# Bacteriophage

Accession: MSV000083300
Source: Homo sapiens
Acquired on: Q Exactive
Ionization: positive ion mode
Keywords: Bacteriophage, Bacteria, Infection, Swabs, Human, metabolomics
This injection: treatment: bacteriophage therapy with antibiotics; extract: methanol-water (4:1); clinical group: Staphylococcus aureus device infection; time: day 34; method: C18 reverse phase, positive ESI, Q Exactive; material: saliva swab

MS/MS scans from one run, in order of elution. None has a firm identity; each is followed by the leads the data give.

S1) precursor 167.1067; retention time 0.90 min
109.065 100 C7H9O+
167.107 86 C10H15O2+ (precursor)
149.060 81
107.086 71 C8H11+
125.096 51 C8H13O+
149.096 50 C10H13O+
121.065 47 C8H9O+
125.060 44 C7H9O2+
81.070 37 C6H9+
93.070 37 C7H9+
79.054 33 C6H7+
121.101 32 C9H13+
107.049 29 C7H7O+
97.101 25 C7H13+
97.065 22 C6H9O+
123.080 22 C8H11O+
139.075 20 C8H11O2+
135.044 19
131.086 16 C10H11+
91.054 15 C7H7+
85.065 15 C5H9O+
111.044 14 C6H7O2+
97.028 13 C5H5O2+
95.049 13 C6H7O+
111.081 13 C7H11O+
84.960 10
95.085 10 C7H11+
123.044 9 C7H7O2+
149.023 8
69.034 7 C4H5O+
67.055 7 C5H7+
83.049 6 C5H7O+
55.019 6 C3H3O+
55.055 6 C4H7+
124.052 6
71.049 6 C4H7O+
Assignment: Likely formula C10H14O2 ([M+H]+, ion C10H15O2+). (p = 0.84)

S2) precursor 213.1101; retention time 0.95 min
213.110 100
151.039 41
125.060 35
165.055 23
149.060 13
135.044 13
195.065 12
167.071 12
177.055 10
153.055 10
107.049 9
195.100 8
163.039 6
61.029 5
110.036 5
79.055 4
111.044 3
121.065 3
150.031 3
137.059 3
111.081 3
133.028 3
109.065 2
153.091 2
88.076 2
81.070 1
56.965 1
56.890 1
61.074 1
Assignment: Ion formula probably C9H18NaO4+. This spectrum alone may not be enough to confirm it.

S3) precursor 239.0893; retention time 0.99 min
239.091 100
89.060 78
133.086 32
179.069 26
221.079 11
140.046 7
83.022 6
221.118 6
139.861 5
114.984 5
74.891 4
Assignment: Precursor loses H2O to 221.079, C2H4O2 to 179.069. Low-mass fragments fit 133.086 C6H13O3+, 89.060 C4H9O2+. Commonly read as 133.086 (polyethylene glycol unit), 89.060 (polyethylene glycol unit), though other structures fit. No confident formula. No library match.

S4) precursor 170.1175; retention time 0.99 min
152.107 100 C9H14NO+
170.118 73 C9H16NO2+ (precursor)
93.070 45 C7H9+
139.039 33
135.080 30 C9H11O+
107.086 25 C8H11+
155.058 20
124.076 17 C7H10NO+
142.058 17
111.044 15 C6H7O2+
56.050 11 C3H6N+
110.060 10 C6H8NO+
109.101 10 C8H13+
155.034 10
138.055 10
137.018 10
153.091 9 C9H13O2+
124.112 9 C8H14N+
91.054 9 C7H7+
56.965 8
79.054 8 C6H7+
110.032 7
84.045 7 C4H6NO+
146.023 7
98.060 7 C5H8NO+
67.055 7 C5H7+
152.079 7
81.070 7 C6H9+
117.070 5 C9H9+
124.084 5
109.065 5 C7H9O+
139.063 5
123.081 5 C8H11O+
168.036 4
87.044 4 C4H7O2+
134.097 4 C9H12N+
Assignment: Likely formula C9H15NO2 ([M+H]+, ion C9H16NO2+). (p = 0.72).
Ranked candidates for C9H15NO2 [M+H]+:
1-(aminomethyl)-5-methyl-8-oxabicyclo[3.2.1]octan-3-one, CC12CCC(CN)(CC(=O)C1)O2: 8%
NCC1(CC(=O)O)CC=CCC1 (in silico): 6%
other: 86%

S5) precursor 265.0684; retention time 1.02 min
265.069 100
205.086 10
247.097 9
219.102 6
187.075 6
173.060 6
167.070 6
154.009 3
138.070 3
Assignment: Composition C11H14NaO6+; not identified further. Another ion of the same compound would help confirm this.

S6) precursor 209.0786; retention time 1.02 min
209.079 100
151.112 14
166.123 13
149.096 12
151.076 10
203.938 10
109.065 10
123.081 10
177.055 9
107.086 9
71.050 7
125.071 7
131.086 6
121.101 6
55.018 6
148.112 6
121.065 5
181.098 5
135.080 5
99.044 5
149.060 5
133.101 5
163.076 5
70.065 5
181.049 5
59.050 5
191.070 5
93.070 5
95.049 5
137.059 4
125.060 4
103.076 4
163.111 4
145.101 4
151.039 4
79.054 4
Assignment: Low-mass fragments fit 135.080 C9H11O+, 123.081 C8H11O+, 109.065 C7H9O+, 107.086 C8H11+, 103.076 C5H11O2+, 99.044 C5H7O2+, 95.049 C6H7O+, 93.070 C7H9+, 79.054 C6H7+, 71.050 C4H7O+, 70.065 C4H8N+, 59.050 C3H7O+, 55.018 C3H3O+. Commonly read as 70.065 (proline immonium), though other structures fit. No confident formula. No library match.

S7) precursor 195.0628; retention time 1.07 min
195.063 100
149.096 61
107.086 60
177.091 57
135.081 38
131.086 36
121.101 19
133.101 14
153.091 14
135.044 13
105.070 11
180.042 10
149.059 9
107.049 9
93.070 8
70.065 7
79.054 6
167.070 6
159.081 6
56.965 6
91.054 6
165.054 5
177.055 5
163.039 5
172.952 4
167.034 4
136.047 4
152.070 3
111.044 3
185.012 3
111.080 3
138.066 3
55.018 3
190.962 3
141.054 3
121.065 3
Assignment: Low-mass fragments fit 138.066 C6H8N3O+, 111.080 C7H11O+, 111.044 C6H7O2+, 93.070 C7H9+, 79.054 C6H7+. No confident formula. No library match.

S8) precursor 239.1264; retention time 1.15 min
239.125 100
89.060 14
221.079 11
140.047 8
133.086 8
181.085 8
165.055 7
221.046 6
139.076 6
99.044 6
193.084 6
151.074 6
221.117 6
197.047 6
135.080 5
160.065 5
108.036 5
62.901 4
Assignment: Ion formula probably C11H20NaO4+. A better scan would help confirm this.

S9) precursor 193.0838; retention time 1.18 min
193.084 100 C9H14NaO3+ (precursor)
147.080 16
133.065 13 C9H9O+
105.070 12 C8H9+
165.054 10
175.076 10
161.060 9
151.075 9 C9H11O2+
91.054 8 C7H7+
147.118 7
165.128 6
135.080 6 C9H11O+
79.055 5 C6H7+
165.091 5
109.065 5 C7H9O+
95.085 5 C7H11+
188.925 5
93.070 5 C7H9+
123.080 5 C8H11O+
119.085 5 C9H11+
175.112 4
81.071 4 C6H9+
56.965 4
123.045 4 C7H7O2+
Assignment: Ion formula probably C9H14NaO3+. This spectrum alone may not be enough to confirm it. (p = 0.61)

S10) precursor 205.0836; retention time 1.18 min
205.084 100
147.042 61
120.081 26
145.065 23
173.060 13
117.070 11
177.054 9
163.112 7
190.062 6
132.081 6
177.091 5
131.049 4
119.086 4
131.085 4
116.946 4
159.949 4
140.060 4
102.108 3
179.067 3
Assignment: Low-mass fragments fit 132.081 C9H10N+, 119.086 C9H11+. No confident formula. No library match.

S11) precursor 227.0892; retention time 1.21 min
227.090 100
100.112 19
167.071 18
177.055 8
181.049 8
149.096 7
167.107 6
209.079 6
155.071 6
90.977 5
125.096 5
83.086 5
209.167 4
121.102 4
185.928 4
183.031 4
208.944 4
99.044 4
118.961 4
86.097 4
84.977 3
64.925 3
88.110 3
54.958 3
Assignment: Precursor loses H2O to 209.079. Low-mass fragments fit 125.096 C8H13O+, 99.044 C5H7O2+, 83.086 C6H11+. No confident formula. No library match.

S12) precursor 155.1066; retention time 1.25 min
155.107 100 C9H15O2+ (precursor)
97.065 86 C6H9O+
99.044 74 C5H7O2+
127.039 38
95.086 38 C7H11+
137.096 24 C9H13O+
71.050 21 C4H7O+
113.964 21
95.049 19 C6H7O+
109.065 17 C7H9O+
93.070 15 C7H9+
140.047 15
85.065 14 C5H9O+
109.101 14 C8H13+
131.974 11
72.937 9
67.055 9 C5H7+
111.044 8 C6H7O2+
69.070 6 C5H9+
111.080 6 C7H11O+
79.054 6 C6H7+
123.044 6
81.070 5 C6H9+
119.086 5 C9H11+
109.029 5
107.085 5 C8H11+
56.965 4
90.948 4
136.931 3
55.055 3
137.060 3
125.096 3
73.076 2
68.997 2
81.034 2
112.016 2
Assignment: Likely formula C9H14O2 ([M+H]+, ion C9H15O2+). (p = 0.86)

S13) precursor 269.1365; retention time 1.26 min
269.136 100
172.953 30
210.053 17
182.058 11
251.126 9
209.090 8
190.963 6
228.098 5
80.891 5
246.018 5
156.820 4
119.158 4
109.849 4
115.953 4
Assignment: Ion formula probably C12H22NaO5+. A better scan would help confirm this.

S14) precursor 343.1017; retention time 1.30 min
181.050 100 C9H9O4+
81.034 15 C5H5O+
325.092 14 C15H17O8+
199.061 6 C9H11O5+
240.839 5
85.029 5 C4H5O2+
325.163 5
75.888 4
75.942 4
Assignment: Tentatively COc1cc(C(=O)OCC2OC(O)C(O)C(O)C2O)cc(OC)c1O or a related isomer (C15H20O10, [M+H-H2O]+). (p = 0.57).
Ranked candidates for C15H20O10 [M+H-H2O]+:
COc1cc(C(=O)OCC2OC(O)C(O)C(O)C2O)cc(OC)c1O: 57%
Benzoic acid + 1O, 2MeO, O-Hex, COc1cc(C(=O)OC2OC(CO)C(O)C(O)C2O)cc(OC)c1O: 5%
other: 38%

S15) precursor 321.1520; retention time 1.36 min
303.142 100 C12H24NaO7+
321.152 44 C12H26NaO8+ (precursor)
207.055 6
316.692 4
Assignment: Ion formula probably C12H26NaO8+. (p = 0.51)
